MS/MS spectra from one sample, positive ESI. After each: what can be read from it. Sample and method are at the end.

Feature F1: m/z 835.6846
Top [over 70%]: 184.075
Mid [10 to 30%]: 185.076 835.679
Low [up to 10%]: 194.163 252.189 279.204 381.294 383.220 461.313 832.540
Ion C46H96N2O8P+, likely [M+H]+ of C46H95N2O8P; structure open. A better scan would help confirm this. RT 9.7 min.

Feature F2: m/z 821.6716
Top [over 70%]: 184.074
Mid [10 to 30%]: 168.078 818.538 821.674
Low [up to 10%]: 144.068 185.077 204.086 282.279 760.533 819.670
Ion formula probably C45H94N2O8P+. RT 10.0 min.
Annotated peaks: 821.674 C45H94N2O8P+ (precursor); 282.279 C18H36NO+; 204.086 C8H14NO5+; 184.074 C5H15NO4P+; 168.078 C5H15NO3P+

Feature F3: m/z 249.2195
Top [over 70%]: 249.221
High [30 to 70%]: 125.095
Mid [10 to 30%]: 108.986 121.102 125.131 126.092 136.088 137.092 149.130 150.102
Ion formula probably C15H30NaO+. Another ion of the same compound would help confirm this. RT 9.7 min.

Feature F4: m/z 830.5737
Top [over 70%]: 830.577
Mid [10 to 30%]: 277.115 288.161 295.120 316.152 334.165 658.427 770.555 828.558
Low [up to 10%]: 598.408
Mass differences fit C2H4O2 to 770.555. RT 11.6 min.

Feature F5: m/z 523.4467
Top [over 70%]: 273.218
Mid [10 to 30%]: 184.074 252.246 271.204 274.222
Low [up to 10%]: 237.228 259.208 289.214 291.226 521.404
Candidate ion formulas, none certain: C31H59N2O4+ (score 0.45, explains 64%). RT 9.2 min.

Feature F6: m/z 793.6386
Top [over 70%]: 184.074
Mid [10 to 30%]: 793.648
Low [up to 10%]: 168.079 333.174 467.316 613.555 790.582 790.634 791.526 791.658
Ion formula probably C43H90N2O8P+. RT 9.4 min.
Annotated peaks: 793.648 C43H90N2O8P+ (precursor); 184.074 C5H15NO4P+; 168.079 C5H15NO3P+

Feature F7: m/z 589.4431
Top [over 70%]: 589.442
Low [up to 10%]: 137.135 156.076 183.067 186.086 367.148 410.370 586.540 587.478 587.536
Unassigned. RT 10.8 min.

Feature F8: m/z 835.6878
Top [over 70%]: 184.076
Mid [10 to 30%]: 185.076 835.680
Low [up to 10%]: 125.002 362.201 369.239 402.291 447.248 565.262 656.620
Ion C46H96N2O8P+, likely [M+H]+ of C46H95N2O8P; structure open. RT 9.4 min.
Annotated peaks: 656.620 C40H82NO5+ loss of C6H14NO3P; 184.076 C12H10NO+

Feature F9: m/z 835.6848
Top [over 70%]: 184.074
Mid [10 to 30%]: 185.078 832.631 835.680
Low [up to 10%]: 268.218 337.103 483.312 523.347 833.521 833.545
Ion formula probably C46H96N2O8P+. RT 9.7 min.
Annotated peaks: 483.312 C23H48O8P+; 184.074 C5H15NO4P+

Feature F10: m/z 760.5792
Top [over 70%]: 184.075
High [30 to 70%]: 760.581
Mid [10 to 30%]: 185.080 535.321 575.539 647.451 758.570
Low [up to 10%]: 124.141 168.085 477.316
Ion C42H83NO8P+, likely [M+H]+ of C42H82NO8P; structure open. RT 10.4 min.
Annotated peaks: 760.581 C42H83NO8P+ (precursor); 575.539 C38H71O3+ loss of C4H12NO5P

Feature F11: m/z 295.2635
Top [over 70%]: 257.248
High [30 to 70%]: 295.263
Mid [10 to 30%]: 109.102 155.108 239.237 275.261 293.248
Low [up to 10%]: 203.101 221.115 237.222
Ion formula probably C19H35O2+. RT 9.6 min.
Annotated peaks: 295.263 C19H35O2+ (precursor); 257.248 C16H33O2+ loss of C3H2; 239.237 C16H31O+ loss of C3H4O; 237.222 C16H29O+ loss of C3H6O; 155.108 C9H15O2+ loss of C10H20; 109.102 C8H13+ loss of C11H22O2
Possible structures for C19H34O2 [M+H]+ (probability): prop-2-ynyl hexadecanoate, C#CCOC(=O)CCCCCCCCCCCCCCC: 0.10; other: 0.90

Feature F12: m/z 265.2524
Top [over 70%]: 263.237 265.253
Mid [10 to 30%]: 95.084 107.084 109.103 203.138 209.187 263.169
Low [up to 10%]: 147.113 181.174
Ion formula probably C18H33O+. RT 9.4 min.

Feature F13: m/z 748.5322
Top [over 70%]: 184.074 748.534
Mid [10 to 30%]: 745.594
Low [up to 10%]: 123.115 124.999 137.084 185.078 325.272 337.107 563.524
Ion formula probably C43H75NO7P+. A better scan would help confirm this. RT 10.7 min.
Annotated peaks: 748.534 C43H75NO7P+ (precursor); 563.524 C40H67O+ loss of C3H8NO6P; 325.272 C20H37O3+; 184.074 C5H15NO4P+; 124.999 C2H6O4P+

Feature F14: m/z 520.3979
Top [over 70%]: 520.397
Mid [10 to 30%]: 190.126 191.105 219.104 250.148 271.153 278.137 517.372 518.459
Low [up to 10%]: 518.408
Ion formula probably C31H54NO5+. RT 10.8 min.

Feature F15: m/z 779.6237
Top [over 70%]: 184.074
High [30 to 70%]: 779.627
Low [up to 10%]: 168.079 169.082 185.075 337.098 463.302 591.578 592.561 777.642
Ion formula probably C42H88N2O8P+. RT 9.6 min.
Annotated peaks: 779.627 C42H88N2O8P+ (precursor); 184.074 C5H15NO4P+; 169.082 C4H13N2O5+; 168.079 C5H15NO3P+

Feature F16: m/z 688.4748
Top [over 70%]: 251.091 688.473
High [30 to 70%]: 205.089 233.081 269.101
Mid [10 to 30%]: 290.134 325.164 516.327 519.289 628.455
Mass differences fit C2H4O2 to 628.455. RT 10.8 min.

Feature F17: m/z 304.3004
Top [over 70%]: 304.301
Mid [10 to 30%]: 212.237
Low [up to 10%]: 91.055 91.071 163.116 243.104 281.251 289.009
[M]+ of C21H38N; a weak lead is Benzododecinium, CCCCCCCCCCCC[N+](C)(C)Cc1ccccc1 or something close to it. RT 11.3 min.

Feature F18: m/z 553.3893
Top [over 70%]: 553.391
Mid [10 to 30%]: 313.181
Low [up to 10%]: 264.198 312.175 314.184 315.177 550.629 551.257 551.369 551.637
Ion formula probably C30H58NaO5S+. RT 11.4 min.
Annotated peaks: 553.391 C30H58NaO5S+ (precursor); 313.181 C15H30NaO3S+
Possible structures for C30H58O5S [M+Na]+ (probability): Didodecyl 3,3'-sulphinylbispropionate, CCCCCCCCCCCCOC(=O)CC[S+]([O-])CCC(=O)OCCCCCCCCCCCC: 0.48; other: 0.52

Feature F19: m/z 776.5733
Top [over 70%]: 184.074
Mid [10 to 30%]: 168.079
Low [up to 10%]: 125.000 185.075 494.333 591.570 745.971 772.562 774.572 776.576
Ion formula probably C42H83NO9P+. A better scan would help confirm this. RT 9.4 min.
Annotated peaks: 776.576 C42H83NO9P+ (precursor); 591.570 C39H75O3+ loss of C3H8NO6P; 184.074 C5H15NO4P+; 168.079 C5H15NO3P+; 125.000 C2H6O4P+

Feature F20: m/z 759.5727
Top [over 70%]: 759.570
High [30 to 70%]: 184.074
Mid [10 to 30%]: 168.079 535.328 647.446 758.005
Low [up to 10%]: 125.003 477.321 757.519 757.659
Probably PC 34:2, C42H80NO8P, as [M+H]+. The selected precursor is its M+1 isotope peak. RT 10.3 min.

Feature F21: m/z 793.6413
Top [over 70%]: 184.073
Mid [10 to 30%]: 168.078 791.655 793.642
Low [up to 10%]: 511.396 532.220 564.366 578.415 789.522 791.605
Ion formula probably C43H90N2O8P+. RT 8.8 min.
Annotated peaks: 793.642 C43H90N2O8P+ (precursor); 578.415 C30H61NO7P+; 184.073 C5H15NO4P+; 168.078 C5H15NO3P+

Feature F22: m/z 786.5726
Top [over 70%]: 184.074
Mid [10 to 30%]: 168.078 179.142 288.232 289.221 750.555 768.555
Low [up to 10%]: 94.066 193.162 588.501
Mass differences fit 2 H2O to 750.555. Small ions: 94.066 C6H8N+. RT 9.7 min.

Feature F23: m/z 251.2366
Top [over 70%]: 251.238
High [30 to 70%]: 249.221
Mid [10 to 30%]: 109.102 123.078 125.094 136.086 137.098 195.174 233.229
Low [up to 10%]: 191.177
Ion formula C17H31O+; adduct and structure open. RT 9.7 min.

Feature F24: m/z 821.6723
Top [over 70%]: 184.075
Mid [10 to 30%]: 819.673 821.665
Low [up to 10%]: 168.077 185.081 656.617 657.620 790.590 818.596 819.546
Ion formula probably C45H94N2O8P+. RT 10.1 min.
Annotated peaks: 184.075 C12H10NO+; 168.077 C5H15NO3P+

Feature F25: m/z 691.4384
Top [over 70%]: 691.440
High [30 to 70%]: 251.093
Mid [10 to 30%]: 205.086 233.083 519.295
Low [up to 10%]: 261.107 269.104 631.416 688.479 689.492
Ion formula probably C37H64NaO10+. RT 10.8 min.
Annotated peaks: 691.440 C37H64NaO10+ (precursor); 631.416 C35H60NaO8+ loss of C2H4O2; 519.295 C27H44NaO8+ loss of C10H20O2; 269.104 C13H17O6+; 251.093 C13H15O5+; 233.083 C13H13O4+; 205.086 C12H13O3+

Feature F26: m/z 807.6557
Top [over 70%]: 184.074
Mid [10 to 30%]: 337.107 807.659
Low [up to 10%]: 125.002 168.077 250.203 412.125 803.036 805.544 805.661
Ion formula probably C44H92N2O8P+. RT 8.8 min.
Annotated peaks: 807.659 C44H92N2O8P+ (precursor); 250.203 C12H28NO4+; 184.074 C5H15NO4P+

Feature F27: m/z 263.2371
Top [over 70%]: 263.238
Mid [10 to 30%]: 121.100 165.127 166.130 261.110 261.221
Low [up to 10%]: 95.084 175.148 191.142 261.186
Ion formula C18H31O+; adduct and structure open. RT 9.1 min.

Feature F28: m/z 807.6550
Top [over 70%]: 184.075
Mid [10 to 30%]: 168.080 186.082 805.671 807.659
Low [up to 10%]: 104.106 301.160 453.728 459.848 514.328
Ion formula probably C44H92N2O8P+. RT 8.6 min.
Annotated peaks: 807.659 C44H92N2O8P+ (precursor); 168.080 C12H10N+; 104.106 C5H14NO+

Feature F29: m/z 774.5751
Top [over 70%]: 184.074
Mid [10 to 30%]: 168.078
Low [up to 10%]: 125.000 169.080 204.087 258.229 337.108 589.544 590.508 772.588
Tentatively the lipid PC O-38:6 (C46H82NO7P, [M+H-H2O]+). RT 10.0 min.
Annotated peaks: 184.074 C5H15NO4P+; 168.078 C5H15NO3P+; 125.000 C2H6O4P+

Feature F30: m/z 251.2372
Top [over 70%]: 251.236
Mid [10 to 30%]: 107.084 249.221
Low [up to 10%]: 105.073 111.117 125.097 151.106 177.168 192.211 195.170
Ion formula probably C17H31O+. RT 9.6 min.

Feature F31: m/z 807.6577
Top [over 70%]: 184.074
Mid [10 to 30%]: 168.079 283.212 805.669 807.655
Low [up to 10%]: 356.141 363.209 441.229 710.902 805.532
Ion C44H92N2O8P+, likely [M+NH4]+ of C44H88NO8P; structure open. RT 8.7 min.
Annotated peaks: 807.655 C44H92N2O8P+ (precursor); 184.074 C5H15NO4P+; 168.079 C5H15NO3P+

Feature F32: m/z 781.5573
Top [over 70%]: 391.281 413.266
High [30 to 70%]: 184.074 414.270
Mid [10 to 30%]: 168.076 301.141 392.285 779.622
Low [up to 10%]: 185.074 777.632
Ion formula probably C44H79NO8P+. The selected precursor is its M+1 isotope peak. RT 10.5 min.

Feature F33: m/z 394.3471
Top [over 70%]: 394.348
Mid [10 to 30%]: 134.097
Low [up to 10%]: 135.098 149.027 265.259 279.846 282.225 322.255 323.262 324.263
Tentatively DODPA, CC(C)(C)CC(C)(C)c1ccc(Nc2ccc(C(C)(C)CC(C)(C)C)cc2)cc1 (C28H43N, [M+H]+). RT 11.2 min.
Annotated peaks: 394.348 C28H44N+ (precursor); 322.255 C23H32N+ loss of C5H12; 134.097 C9H12N+
Possible structures for C28H43N [M+H]+ (probability): DODPA, CC(C)(C)CC(C)(C)c1ccc(Nc2ccc(C(C)(C)CC(C)(C)C)cc2)cc1: 0.70; CCCCCC(C)(C)c1ccc(Nc2ccc(C(C)(C)CCCCC)cc2)cc1: 0.12; CCC(C)(C)C(C)(C)c1ccc(Nc2ccc(C(C)(C)C(C)(C)CC)cc2)cc1: 0.04; other: 0.14

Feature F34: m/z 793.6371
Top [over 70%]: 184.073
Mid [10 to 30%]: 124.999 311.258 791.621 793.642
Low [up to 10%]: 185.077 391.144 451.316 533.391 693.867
Ion formula C43H90N2O8P+; adduct and structure open. A better scan would help confirm this. RT 8.7 min.
Annotated peaks: 793.642 C43H90N2O8P+ (precursor); 311.258 C19H35O3+; 184.073 C5H15NO4P+

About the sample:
Sample origin: Tunicata
Instrument: Bruker Maxis qTOF
Preparation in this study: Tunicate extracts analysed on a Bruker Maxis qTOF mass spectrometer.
This injection: setting: South Africa marine collection; method: Bruker Maxis qTOF; material: tunicate extract
Data set: South African Tunicate Collection
Accession: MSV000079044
